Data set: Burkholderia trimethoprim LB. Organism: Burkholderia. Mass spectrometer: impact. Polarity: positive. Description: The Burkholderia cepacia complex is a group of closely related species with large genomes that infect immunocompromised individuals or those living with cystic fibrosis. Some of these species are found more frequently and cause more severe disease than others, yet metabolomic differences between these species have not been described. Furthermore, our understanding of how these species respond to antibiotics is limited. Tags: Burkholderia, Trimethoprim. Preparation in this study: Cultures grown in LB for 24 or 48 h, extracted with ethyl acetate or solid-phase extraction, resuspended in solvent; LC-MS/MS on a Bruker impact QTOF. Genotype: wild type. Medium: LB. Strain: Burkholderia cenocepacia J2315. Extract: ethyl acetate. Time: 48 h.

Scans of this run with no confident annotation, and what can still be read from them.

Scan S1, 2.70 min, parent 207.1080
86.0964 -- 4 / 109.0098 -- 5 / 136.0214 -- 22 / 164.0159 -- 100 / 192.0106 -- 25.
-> Ion formula probably C9H16N2NaO2+. Another ion of the same compound would help confirm this. Much of the strong signal is not assigned to this ion.

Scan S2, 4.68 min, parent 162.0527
89.0382 -- 17 = C7H5+ / 91.0540 -- 40 = C7H7+ / 116.0489 -- 46 = C8H6N+ / 117.0563 -- 24 = C8H7N+• / 118.0645 -- 100 = C8H8N+ / 119.0678 -- 10 / 144.0434 -- 46 = C9H6NO+ / 144.0793 -- 9 / 160.0745 -- 9 / 162.0540 -- 37 = C9H8NO2+ (precursor).
-> [M+H]+ of C9H7NO2; best candidate, uncertain: Indole-3-carboxylic acid, O=C(O)c1c[nH]c2ccccc12. Likely class: Indoles and derivatives.
Structure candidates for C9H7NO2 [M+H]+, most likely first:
Indole-3-carboxylic acid, O=C(O)c1c[nH]c2ccccc12: 58%
Indole-2-carboxylic acid, O=C(O)c1cc2ccccc2[nH]1: 3%
other: 39%

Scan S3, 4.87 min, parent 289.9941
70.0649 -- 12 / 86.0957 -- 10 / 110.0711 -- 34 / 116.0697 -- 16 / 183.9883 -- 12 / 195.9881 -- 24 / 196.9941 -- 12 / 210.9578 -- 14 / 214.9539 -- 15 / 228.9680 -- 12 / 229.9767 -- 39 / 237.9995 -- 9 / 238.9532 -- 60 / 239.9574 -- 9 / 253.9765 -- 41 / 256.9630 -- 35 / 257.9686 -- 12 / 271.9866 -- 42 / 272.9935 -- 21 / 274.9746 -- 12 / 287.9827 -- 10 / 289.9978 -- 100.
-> Likely inorganic or metal-containing ion.

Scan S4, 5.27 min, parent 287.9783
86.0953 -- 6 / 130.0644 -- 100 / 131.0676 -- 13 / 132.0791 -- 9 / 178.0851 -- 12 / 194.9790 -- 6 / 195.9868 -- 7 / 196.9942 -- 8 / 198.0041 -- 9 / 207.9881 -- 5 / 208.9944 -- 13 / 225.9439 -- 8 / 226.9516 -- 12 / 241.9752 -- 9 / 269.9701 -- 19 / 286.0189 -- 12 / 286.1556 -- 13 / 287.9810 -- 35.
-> Neutral losses: H2O to 269.9701.

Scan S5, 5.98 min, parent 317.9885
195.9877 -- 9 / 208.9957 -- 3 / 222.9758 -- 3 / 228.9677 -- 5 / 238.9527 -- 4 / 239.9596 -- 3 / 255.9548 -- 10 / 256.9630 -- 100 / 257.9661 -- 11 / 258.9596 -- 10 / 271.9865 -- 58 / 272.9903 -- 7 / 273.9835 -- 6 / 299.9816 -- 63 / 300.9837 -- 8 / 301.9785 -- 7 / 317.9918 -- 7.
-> Likely inorganic or metal-containing ion.

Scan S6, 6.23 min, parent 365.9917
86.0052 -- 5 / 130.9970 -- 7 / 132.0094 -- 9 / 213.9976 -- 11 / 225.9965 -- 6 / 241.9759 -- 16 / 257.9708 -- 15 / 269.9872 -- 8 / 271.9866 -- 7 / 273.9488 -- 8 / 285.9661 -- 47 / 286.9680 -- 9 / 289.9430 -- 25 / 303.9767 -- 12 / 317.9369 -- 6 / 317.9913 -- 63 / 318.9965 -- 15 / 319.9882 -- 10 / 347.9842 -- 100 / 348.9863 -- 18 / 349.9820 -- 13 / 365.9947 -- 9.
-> Likely inorganic or metal-containing ion.

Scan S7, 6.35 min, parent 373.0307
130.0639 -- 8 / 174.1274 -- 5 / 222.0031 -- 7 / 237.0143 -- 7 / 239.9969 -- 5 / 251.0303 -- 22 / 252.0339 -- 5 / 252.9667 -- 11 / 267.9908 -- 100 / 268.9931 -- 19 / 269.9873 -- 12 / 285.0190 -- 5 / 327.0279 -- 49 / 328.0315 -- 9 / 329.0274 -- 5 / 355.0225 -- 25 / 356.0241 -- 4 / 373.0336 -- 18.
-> Neutral losses: H2O to 355.0225, CH2O2 to 327.0279. Tentative formulas, best first: C13H13N2O9S+ (74% of fragment height). The first would be C13H12N2O9S as [M+H]+. Under C13H13N2O9S+: fragment formulas: 355.0225 C13H11N2O8S+, 327.0279 C12H11N2O7S+, 267.9908 C10H6NO6S+, 251.0303 C10H7N2O6+, 237.0143 C9H5N2O6+, 130.0639 C9H8N+.

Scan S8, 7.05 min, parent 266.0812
150.0365 -- 4 = C8H8NS+ / 177.0235 -- 16 = C9H7NOS+• / 178.0305 -- 20 / 179.0329 -- 4 / 191.0401 -- 6 / 205.0192 -- 12 = C10H7NO2S+• / 218.0633 -- 27 = C12H12NOS+ / 219.0333 -- 5 / 220.0787 -- 71 = C12H14NOS+ / 221.0823 -- 11 / 248.0740 -- 21 = C13H14NO2S+ / 266.0840 -- 100 = C13H16NO3S+ (precursor).
-> Ion C13H16NO3S+, likely [M+H]+ of C13H15NO3S; structure open.
Structure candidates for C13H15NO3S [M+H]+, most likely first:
3-Methyl-2-(3-oxo-1,2-benzothiazol-2(3H)-yl)pentanoic acid, CCC(C)C(C(=O)O)n1sc2ccccc2c1=O: 14%
other: 86%

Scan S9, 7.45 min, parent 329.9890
116.0708 -- 9 / 179.9925 -- 12 = C8H6NS2+ / 182.0080 -- 10 = C8H8NS2+ / 207.9882 -- 17 = C9H6NOS2+ / 208.9945 -- 10 / 210.0040 -- 27 = C9H8NOS2+ / 212.0195 -- 10 = C9H10NOS2+ / 218.0266 -- 10 = C11H8NO2S+ / 222.0044 -- 17 = C10H8NOS2+ / 223.0107 -- 10 = C10H9NOS2+• / 235.9826 -- 25 = C10H6NO2S2+ / 237.9991 -- 15 = C10H8NO2S2+ / 240.9673 -- 56 = C9H7NOS3+• / 241.9726 -- 10 / 246.0213 -- 13 = C12H8NO3S+ / 251.0070 -- 9 = C11H9NO2S2+• / 255.9913 -- 76 = C10H10NOS3+ / 256.9946 -- 10 / 268.9631 -- 18 = C10H7NO2S3+• / 283.9864 -- 28 = C11H10NO2S3+ / 311.9809 -- 37 = C12H10NO3S3+ / 329.9918 -- 100 = C12H12NO4S3+ (precursor).
-> Ion formula probably C12H12NO4S3+.

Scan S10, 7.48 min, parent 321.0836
247.0865 -- 100 = C16H11N2O+ / 248.0895 -- 19 / 257.0713 -- 5 = C17H9N2O+ / 275.0815 -- 5 = C17H11N2O2+ / 303.0768 -- 23 = C18H11N2O3+ / 304.0797 -- 4 / 321.0872 -- 40 = C18H13N2O4+ (precursor).
-> Ion C18H13N2O4+, likely [M+H]+ of C18H12N2O4; structure open.

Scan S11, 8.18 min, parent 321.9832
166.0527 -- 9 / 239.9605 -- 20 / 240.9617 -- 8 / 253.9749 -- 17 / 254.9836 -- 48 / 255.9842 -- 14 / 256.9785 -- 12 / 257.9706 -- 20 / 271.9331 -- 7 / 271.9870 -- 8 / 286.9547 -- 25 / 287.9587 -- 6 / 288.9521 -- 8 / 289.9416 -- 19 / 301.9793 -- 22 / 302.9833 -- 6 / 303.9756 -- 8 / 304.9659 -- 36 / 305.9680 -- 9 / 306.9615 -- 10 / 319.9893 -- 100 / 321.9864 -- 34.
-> Likely inorganic or metal-containing ion.

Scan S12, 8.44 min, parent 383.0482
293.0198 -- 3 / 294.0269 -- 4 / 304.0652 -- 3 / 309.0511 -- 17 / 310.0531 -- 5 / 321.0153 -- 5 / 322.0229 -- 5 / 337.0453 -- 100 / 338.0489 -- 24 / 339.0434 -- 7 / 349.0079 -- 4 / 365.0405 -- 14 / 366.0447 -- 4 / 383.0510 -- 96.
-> Neutral losses: H2O to 365.0405, CH2O2 to 337.0453, C2H2O3 to 309.0511.

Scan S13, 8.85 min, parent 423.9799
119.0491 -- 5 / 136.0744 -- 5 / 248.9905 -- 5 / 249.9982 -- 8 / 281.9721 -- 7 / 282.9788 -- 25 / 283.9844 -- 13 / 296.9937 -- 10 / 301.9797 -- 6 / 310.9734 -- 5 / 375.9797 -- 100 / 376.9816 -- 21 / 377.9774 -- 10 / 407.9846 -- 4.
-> Likely inorganic or metal-containing ion.

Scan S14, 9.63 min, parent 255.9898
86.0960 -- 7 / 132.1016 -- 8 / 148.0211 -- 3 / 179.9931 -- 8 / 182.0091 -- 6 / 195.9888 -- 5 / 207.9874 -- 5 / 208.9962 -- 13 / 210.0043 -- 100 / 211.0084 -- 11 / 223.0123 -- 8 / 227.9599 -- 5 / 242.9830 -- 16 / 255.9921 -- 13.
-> Not annotated.

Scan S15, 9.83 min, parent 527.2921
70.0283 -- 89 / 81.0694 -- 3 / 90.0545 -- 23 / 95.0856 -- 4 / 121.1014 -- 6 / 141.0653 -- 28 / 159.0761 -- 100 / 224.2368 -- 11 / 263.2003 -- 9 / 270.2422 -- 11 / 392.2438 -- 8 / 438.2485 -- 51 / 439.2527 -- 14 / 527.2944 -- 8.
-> Tentative formulas, best first: C26H43N2O9+ (94% of fragment height). Under C26H43N2O9+: fragments: 438.2485 C23H36NO7+, 392.2438 C22H34NO5+, 270.2422 C16H32NO2+, 263.2003 C17H27O2+, 224.2368 C15H30N+, 159.0761 C6H11N2O3+, 141.0653 C6H9N2O2+, 121.1014 C9H13+, 90.0545 C3H8NO2+, 70.0283 C3H4NO+.

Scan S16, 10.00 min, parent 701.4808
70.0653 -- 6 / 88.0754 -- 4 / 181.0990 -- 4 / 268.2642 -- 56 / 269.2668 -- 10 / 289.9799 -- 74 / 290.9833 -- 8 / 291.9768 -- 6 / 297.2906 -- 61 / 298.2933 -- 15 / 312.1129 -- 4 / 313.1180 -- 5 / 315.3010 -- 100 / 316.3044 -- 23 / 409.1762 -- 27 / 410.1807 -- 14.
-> Low-mass fragments fit 70.0653 C4H8N+. Tentative formulas, best first: C37H70N2O8P+ (65% of fragment height).

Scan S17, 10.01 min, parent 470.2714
70.0285 -- 100 = C3H4NO+ / 81.0695 -- 12 = C6H9+ / 88.0395 -- 12 = C3H6NO2+ / 90.0549 -- 16 = C3H8NO2+ / 93.0694 -- 8 = C7H9+ / 95.0856 -- 22 = C7H11+ / 105.0704 -- 6 = C8H9+ / 107.0848 -- 8 = C8H11+ / 109.1009 -- 12 = C8H13+ / 121.1014 -- 9 = C9H13+ / 141.0661 -- 16 / 159.0766 -- 36 / 330.2444 -- 10 / 337.2359 -- 6 = C20H33O4+ / 348.2541 -- 29 = C21H34NO3+ / 349.2577 -- 5 / 362.2707 -- 12 / 380.2439 -- 19 = C21H34NO5+ / 388.2484 -- 21 = C23H34NO4+ / 389.2497 -- 7 / 406.2607 -- 6 / 452.2645 -- 5 = C24H38NO7+.
-> Ion C24H40NO8+, likely [M+H]+ of C24H39NO8; structure open.

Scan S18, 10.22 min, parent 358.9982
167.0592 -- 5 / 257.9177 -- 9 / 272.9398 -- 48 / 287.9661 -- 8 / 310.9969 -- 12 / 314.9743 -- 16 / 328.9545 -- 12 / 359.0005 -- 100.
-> Likely inorganic or metal-containing ion.

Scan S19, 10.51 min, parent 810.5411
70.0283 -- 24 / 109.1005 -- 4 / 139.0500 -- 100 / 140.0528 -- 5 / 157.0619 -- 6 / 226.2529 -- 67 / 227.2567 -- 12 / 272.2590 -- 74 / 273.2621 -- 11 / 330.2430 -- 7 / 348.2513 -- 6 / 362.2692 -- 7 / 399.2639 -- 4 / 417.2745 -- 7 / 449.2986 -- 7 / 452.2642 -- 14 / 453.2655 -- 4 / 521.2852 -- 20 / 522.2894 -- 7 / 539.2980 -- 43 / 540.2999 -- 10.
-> Low-mass fragments fit 139.0500 C6H7N2O2+, 70.0283 C3H4NO+.

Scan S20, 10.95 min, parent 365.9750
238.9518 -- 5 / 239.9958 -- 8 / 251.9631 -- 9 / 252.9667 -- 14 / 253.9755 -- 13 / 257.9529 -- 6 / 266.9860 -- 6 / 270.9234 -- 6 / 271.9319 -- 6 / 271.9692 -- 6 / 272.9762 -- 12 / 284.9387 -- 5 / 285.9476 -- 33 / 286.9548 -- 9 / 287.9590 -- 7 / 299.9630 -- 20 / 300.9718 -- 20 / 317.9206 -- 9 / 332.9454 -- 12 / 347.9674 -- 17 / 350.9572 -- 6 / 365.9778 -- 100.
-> Likely inorganic or metal-containing ion.

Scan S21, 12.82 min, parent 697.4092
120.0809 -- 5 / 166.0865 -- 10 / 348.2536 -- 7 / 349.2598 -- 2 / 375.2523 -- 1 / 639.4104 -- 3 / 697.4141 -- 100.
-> Low-mass fragments fit 166.0865 C9H12NO2+, 120.0809 C8H10N+. Commonly read as 120.0809 (phenylalanine immonium), though other structures fit.

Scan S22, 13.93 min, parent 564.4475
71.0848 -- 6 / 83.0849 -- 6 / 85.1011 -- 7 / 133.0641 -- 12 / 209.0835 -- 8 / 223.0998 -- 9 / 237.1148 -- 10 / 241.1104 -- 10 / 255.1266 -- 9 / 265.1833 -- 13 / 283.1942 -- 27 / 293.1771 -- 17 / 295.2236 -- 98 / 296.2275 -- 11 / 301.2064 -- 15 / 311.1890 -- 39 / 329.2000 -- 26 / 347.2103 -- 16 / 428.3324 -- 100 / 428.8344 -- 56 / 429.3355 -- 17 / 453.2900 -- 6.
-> Low-mass fragments fit 85.1011 C6H13+, 83.0849 C6H11+, 71.0848 C5H11+.
